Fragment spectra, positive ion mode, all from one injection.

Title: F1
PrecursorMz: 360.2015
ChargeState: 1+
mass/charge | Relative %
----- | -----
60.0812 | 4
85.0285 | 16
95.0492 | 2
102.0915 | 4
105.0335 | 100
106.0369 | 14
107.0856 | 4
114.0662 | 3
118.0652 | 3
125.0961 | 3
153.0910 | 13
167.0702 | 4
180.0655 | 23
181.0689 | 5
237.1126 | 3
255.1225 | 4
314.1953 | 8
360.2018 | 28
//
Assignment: C17H30NO7+; most likely C17H29NO7 as [M+H]+. No structure assigned. A better scan would help confirm this. Eluted at 1.3 min.
Assigned peaks: 360.2018 C17H30NO7+ (precursor); 314.1953 C16H28NO5+ (CH2O2 lost); 255.1225 C13H19O5+; 180.0655 C9H10NO3+; 153.0910 C9H13O2+; 105.0335 C7H5O+; 102.0915 C5H12NO+; 85.0285 C4H5O2+
Chance of each structure for C17H29NO7 [M+H]+: CC1(C)CC(OC(=O)CC(CC(=O)O)C(=O)O)CC(C)(C)N1CCO (in silico) 11%; none of these 89%

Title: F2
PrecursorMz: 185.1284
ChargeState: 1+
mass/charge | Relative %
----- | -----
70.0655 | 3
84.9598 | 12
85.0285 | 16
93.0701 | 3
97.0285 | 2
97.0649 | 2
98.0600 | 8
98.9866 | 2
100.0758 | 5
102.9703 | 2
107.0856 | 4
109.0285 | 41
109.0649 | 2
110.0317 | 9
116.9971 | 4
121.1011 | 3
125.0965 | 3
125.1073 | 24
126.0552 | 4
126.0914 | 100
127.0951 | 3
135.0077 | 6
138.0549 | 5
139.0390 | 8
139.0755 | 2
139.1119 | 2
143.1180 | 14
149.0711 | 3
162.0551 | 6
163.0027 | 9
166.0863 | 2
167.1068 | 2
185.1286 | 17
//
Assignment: [M+H]+ of C9H16N2O2; best candidate, uncertain: N-[3-(2-oxopyrrolidin-1-yl)propyl]acetamide, CC(=O)NCCCN1CCCC1=O. Eluted at 1.2 min.
Assigned peaks: 185.1286 C9H17N2O2+ (precursor); 143.1180 C7H15N2O+ (C2H2O lost); 126.0914 C7H12NO+ (C2H5NO lost); 125.1073 C7H13N2+ (C2H4O2 lost); 100.0758 C5H10NO+ (C4H7NO lost); 98.0600 C5H8NO+ (C4H9NO lost); 85.0285 C4H5O2+
Chance of each structure for C9H16N2O2 [M+H]+: N-[3-(2-oxopyrrolidin-1-yl)propyl]acetamide, CC(=O)NCCCN1CCCC1=O 50%; none of these 50%

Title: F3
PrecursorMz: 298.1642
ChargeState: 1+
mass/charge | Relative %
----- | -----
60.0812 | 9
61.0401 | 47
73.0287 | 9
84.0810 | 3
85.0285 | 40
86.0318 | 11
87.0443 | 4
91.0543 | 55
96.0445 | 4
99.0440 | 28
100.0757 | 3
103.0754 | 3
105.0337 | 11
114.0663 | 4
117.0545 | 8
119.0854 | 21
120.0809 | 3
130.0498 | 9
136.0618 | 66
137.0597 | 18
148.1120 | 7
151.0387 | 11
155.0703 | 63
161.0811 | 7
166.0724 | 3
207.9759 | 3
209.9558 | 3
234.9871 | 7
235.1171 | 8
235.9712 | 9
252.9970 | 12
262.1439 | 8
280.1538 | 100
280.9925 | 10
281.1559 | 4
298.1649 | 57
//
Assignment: C15H24NO5+; most likely C15H23NO5 as [M+H]+. No structure assigned. Eluted at 1.2 min.
Assigned peaks: 298.1649 C15H24NO5+ (precursor); 280.1538 C15H22NO4+ (H2O lost); 262.1439 C15H20NO3+ (2 H2O lost); 161.0811 C7H13O4+; 155.0703 C8H11O3+; 151.0387 C8H7O3+; 148.1120 C10H14N+; 137.0597 C8H9O2+; 130.0498 C5H8NO3+; 119.0854 C9H11+; 117.0545 C5H9O3+; 105.0337 C7H5O+; 99.0440 C5H7O2+; 91.0543 C7H7+; 85.0285 C4H5O2+; 73.0287 C3H5O2+; 60.0812 C3H10N+

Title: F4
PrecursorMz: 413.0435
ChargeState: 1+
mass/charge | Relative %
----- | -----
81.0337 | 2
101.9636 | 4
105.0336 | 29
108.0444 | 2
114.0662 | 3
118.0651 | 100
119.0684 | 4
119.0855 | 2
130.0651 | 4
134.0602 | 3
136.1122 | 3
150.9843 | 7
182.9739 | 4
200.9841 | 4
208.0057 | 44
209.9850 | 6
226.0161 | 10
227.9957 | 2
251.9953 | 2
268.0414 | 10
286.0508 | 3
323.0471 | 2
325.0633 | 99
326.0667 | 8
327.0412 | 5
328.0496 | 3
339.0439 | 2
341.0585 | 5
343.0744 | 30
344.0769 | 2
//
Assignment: Reads as iron adduct ion (FeC18H17N2O6+). Eluted at 1.3 min.

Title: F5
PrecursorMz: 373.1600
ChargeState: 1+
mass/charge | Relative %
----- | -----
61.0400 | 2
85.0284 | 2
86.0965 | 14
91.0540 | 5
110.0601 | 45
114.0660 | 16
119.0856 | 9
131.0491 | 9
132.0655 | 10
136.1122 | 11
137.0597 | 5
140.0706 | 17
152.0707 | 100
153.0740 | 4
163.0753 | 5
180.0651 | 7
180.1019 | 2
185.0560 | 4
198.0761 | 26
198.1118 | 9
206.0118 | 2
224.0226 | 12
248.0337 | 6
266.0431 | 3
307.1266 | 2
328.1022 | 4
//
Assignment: Formula candidates: C16H25N2O8+ 0.38. Low-mass fragments fit 152.0707 C8H10NO2+, 140.0706 C7H10NO2+, 136.1122 C9H14N+, 132.0655 C5H10NO3+, 119.0856 C9H11+, 114.0660 C4H8N3O+, 110.0601 C6H8NO+, 91.0540 C7H7+, 86.0965 C5H12N+. Eluted at 1.2 min.

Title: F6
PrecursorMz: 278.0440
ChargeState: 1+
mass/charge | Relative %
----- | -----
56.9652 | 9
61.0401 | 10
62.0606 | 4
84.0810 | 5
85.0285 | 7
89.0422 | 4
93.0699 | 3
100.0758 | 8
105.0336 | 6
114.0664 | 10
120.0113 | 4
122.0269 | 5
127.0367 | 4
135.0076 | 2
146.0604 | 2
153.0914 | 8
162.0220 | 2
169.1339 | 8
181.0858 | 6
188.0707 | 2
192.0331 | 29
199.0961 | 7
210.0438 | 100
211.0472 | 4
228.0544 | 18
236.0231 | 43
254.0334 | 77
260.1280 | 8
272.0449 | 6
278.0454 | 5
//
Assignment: Low-mass fragments fit 100.0758 C5H10NO+, 85.0285 C4H5O2+, 84.0810 C5H10N+. Eluted at 1.3 min.

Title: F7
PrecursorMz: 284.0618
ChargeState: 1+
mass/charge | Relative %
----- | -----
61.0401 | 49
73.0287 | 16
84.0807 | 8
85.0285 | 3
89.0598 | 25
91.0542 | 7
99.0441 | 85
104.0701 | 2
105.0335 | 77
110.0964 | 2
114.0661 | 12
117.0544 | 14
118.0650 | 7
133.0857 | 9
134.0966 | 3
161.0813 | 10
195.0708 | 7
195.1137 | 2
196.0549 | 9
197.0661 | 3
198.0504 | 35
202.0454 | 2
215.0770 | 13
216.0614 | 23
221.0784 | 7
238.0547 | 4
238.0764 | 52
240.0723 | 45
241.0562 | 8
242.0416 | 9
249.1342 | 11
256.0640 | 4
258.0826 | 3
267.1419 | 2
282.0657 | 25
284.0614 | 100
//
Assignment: Neutral losses: CO2 to 240.0723. Low-mass fragments fit 114.0661 C4H8N3O+, 73.0287 C3H5O2+. Eluted at 1.3 min.

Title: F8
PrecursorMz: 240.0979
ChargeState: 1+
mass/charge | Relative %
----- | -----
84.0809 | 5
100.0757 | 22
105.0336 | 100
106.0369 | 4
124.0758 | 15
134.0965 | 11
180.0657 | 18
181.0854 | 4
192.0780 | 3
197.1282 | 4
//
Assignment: The ion is C10H14N3O4+. A better scan would help confirm this. Eluted at 1.2 min.
Assigned peaks: 180.0657 C9H10NO3+ (CH4N2O lost); 134.0965 C9H12N+; 124.0758 C7H10NO+; 105.0336 C7H5O+; 100.0757 C5H10NO+; 84.0809 C5H10N+

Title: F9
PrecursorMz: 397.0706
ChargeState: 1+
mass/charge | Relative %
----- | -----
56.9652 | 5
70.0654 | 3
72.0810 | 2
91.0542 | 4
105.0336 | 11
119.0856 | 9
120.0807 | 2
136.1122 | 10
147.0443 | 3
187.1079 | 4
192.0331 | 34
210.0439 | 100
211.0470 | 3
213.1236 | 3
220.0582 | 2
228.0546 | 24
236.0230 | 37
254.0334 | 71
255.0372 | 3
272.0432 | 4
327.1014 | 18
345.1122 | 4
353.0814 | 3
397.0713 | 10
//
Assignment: Low-mass fragments fit 136.1122 C9H14N+, 119.0856 C9H11+. Eluted at 1.3 min.

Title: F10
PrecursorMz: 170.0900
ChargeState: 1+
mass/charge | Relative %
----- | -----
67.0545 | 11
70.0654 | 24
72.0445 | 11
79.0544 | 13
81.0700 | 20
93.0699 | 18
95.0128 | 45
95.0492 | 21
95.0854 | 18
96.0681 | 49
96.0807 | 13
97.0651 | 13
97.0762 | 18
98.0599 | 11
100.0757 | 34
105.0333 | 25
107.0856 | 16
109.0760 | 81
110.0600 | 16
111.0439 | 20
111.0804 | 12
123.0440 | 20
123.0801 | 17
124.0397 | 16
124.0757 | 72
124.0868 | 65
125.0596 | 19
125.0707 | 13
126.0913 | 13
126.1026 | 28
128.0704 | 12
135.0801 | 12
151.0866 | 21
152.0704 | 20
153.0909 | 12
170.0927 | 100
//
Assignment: Low-mass fragments fit 100.0757 C5H10NO+, 72.0445 C3H6NO+, 70.0654 C4H8N+. Often a marker: 70.0654 (proline immonium); isomers are possible. Eluted at 1.3 min.

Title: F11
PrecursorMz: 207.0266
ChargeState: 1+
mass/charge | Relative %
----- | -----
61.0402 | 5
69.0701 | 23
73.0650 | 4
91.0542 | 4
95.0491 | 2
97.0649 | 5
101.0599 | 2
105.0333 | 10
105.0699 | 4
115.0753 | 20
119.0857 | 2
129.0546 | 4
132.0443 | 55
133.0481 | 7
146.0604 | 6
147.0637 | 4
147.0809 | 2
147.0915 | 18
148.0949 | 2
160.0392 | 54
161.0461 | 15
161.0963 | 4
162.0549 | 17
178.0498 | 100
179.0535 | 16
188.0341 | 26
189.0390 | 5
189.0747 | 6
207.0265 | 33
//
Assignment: Not annotated. Eluted at 1.3 min.

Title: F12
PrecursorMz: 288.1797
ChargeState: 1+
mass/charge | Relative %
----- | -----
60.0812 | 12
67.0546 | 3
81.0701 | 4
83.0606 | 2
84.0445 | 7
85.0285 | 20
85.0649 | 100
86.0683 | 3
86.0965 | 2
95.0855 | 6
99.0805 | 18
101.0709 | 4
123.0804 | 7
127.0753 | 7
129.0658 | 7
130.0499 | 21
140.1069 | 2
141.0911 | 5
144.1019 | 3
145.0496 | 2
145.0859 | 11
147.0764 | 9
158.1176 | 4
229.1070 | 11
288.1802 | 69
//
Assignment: C14H26NO5+; most likely C14H25NO5 as [M+H]+. No structure assigned. Eluted at 1.2 min.
Assigned peaks: 288.1802 C14H26NO5+ (precursor); 229.1070 C11H17O5+ (C3H9N lost); 158.1176 C8H16NO2+; 145.0859 C7H13O3+; 141.0911 C8H13O2+; 130.0499 C5H8NO3+; 127.0753 C7H11O2+; 123.0804 C8H11O+; 99.0805 C6H11O+; 95.0855 C7H11+; 85.0649 C5H9O+; 85.0285 C4H5O2+; 84.0445 C4H6NO+; 60.0812 C3H10N+
Chance of each structure for C14H25NO5 [M+H]+: C[N+](C)(C)CC(CC(=O)[O-])OC(=O)CC1CCCCO1 (in silico) 9%; none of these 91%

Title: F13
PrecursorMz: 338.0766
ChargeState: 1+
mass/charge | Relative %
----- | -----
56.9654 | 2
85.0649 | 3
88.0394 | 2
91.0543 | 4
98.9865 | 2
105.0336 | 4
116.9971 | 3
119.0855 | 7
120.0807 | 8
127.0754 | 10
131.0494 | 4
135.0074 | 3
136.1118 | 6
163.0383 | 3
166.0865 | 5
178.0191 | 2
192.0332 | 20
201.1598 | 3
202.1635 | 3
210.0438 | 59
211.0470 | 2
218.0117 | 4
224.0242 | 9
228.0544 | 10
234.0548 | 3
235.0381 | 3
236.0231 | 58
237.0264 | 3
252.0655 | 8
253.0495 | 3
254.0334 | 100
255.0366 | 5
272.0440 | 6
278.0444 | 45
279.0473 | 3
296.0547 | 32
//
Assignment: Low-mass fragments fit 136.1118 C9H14N+, 127.0754 C7H11O2+, 120.0807 C8H10N+, 119.0855 C9H11+. Eluted at 1.3 min.

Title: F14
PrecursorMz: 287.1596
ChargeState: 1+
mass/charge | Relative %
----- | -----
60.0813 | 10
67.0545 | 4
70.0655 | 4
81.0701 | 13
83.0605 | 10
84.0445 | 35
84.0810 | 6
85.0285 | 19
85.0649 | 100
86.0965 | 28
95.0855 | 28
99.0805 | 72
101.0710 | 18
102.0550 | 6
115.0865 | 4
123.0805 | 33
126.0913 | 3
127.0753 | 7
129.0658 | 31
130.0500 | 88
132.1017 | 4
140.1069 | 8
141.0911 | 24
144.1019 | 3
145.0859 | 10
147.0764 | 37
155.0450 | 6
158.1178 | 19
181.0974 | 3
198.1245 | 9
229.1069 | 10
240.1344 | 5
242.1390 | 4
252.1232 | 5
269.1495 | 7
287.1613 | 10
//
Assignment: C13H23N2O5+; most likely C13H22N2O5 as [M+H]+. No structure assigned. Eluted at 1.2 min.
Assigned peaks: 287.1613 C13H23N2O5+ (precursor); 269.1495 C13H21N2O4+ (H2O lost); 252.1232 C13H18NO4+ (H2O + NH3 lost); 242.1390 C12H20NO4+ (CH3NO lost); 229.1069 C11H17O5+ (C2H6N2 lost); 158.1178 C8H16NO2+; 155.0450 C6H7N2O3+; 147.0764 C5H11N2O3+; 145.0859 C7H13O3+; 141.0911 C8H13O2+; 140.1069 C8H14NO+; 132.1017 C6H14NO2+; 130.0500 C5H8NO3+; 129.0658 C5H9N2O2+; 127.0753 C7H11O2+; 123.0805 C8H11O+; 102.0550 C4H8NO2+; 101.0710 C4H9N2O+; 99.0805 C6H11O+; 95.0855 C7H11+; 86.0965 C5H12N+; 85.0649 C5H9O+; 85.0285 C4H5O2+; 84.0810 C5H10N+; 84.0445 C4H6NO+; 83.0605 C4H7N2+; 81.0701 C6H9+; 60.0813 C3H10N+

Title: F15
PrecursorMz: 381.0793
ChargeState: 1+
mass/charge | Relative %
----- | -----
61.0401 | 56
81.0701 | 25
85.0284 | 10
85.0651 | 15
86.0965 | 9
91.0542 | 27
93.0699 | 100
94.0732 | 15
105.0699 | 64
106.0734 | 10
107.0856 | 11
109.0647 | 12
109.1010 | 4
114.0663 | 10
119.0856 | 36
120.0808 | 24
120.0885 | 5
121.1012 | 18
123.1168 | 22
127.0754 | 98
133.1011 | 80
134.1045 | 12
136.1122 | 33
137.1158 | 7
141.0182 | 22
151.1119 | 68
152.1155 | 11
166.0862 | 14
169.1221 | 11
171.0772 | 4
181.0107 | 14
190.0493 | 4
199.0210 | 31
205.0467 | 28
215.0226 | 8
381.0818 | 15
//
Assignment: Formula candidates: C18H16ClF2N2O3+ 0.18. Neutral losses: C6H8O6 to 205.0467. Low-mass fragments fit 169.1221 C10H17O2+, 151.1119 C10H15O+, 136.1122 C9H14N+, 133.1011 C10H13+, 127.0754 C7H11O2+, 123.1168 C9H15+, 121.1012 C9H13+, 120.0808 C8H10N+, 119.0856 C9H11+, 114.0663 C4H8N3O+, 109.0647 C7H9O+, 107.0856 C8H11+, 105.0699 C8H9+, 93.0699 C7H9+, 91.0542 C7H7+, 86.0965 C5H12N+, 85.0651 C5H9O+, 85.0284 C4H5O2+, 81.0701 C6H9+. Often a marker: 120.0808 (phenylalanine immonium), 91.0542 (benzyl or tropylium); isomers are possible. Eluted at 1.2 min.

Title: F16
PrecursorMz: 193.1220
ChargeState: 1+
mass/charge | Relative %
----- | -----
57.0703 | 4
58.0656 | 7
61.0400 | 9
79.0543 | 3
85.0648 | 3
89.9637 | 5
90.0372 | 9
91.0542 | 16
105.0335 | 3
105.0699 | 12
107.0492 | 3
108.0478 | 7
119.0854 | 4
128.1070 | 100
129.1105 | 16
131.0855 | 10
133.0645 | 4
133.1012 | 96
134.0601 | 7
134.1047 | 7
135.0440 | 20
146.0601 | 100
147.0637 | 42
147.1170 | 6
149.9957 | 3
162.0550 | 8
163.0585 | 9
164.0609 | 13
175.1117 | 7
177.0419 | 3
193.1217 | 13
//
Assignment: C12H17O2+; most likely C12H16O2 as [M+H]+. No structure assigned. Some main peaks are unassigned, so the spectrum may be mixed. Eluted at 1.3 min.

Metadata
Organism or sample type: Homo sapiens
Mass spectrometer: Q Exactive
Study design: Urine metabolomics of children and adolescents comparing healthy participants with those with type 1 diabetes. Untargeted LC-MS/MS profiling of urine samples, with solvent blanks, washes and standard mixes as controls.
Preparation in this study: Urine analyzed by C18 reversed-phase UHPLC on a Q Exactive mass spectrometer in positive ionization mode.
Run details: clinical group: healthy; method: C18 RP-UHPLC positive mode, Q Exactive; material: urine
Study: SEED Grants - - Urine
MassIVE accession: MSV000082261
